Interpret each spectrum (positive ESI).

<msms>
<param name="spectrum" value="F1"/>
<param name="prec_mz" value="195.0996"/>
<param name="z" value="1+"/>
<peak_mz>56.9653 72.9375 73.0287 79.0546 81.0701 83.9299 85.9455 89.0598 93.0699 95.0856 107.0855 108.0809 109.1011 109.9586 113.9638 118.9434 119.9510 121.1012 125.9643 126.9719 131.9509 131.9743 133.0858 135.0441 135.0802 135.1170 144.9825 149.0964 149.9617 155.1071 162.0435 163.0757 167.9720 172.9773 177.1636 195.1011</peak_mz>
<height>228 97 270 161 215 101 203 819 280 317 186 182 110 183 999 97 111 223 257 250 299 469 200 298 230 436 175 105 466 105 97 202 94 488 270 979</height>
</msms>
Small ions: 121.1012 C9H13+, 95.0856 C7H11+, 93.0699 C7H9+, 89.0598 C4H9O2+, 73.0287 C3H5O2+. Commonly read as 89.0598 (polyethylene glycol unit), though other structures fit. No formula scored well. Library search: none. Retention 2.7 min.

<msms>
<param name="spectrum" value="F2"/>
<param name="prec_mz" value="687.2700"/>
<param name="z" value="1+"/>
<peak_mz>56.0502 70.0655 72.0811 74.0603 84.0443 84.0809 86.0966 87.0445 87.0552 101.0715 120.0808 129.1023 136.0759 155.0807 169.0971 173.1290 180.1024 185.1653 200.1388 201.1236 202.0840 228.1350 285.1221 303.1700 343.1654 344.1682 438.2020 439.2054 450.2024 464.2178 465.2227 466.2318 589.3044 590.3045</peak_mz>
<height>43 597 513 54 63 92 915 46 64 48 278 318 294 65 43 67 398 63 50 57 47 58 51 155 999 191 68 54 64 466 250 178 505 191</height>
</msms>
Small ions: 120.0808 C8H10N+, 86.0966 C5H12N+, 84.0809 C5H10N+, 72.0811 C4H10N+, 70.0655 C4H8N+. Commonly read as 120.0808 (phenylalanine immonium), 86.0966 (leucine or isoleucine immonium), 70.0655 (proline immonium), though other structures fit. No formula scored well. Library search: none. Retention 2.8 min.

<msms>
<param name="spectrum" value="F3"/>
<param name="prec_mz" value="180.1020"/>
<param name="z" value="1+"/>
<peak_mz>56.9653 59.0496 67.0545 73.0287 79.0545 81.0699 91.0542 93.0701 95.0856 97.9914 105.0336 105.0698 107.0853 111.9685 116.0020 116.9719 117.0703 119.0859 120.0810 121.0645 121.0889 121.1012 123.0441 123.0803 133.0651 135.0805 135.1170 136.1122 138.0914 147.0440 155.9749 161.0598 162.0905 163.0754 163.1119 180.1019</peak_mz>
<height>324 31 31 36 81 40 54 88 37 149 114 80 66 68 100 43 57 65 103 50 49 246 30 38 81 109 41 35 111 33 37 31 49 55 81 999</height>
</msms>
Precursor loses C2H2O to 138.0914, CH3NO to 135.0805, C2H4O2 to 120.0810, C2H5NO2 to 105.0698. Likely formula C10H13NO2 ([M+H]+, ion C10H14NO2+). (p = 0.77). Retention 2.8 min.

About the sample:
Organism: Rattus norvegicus
Mass spectrometer: Q Exactive
Study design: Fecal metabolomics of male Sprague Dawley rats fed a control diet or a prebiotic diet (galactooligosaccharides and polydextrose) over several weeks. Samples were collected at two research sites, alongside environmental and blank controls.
Material: feces
Title: ONR RatStudy
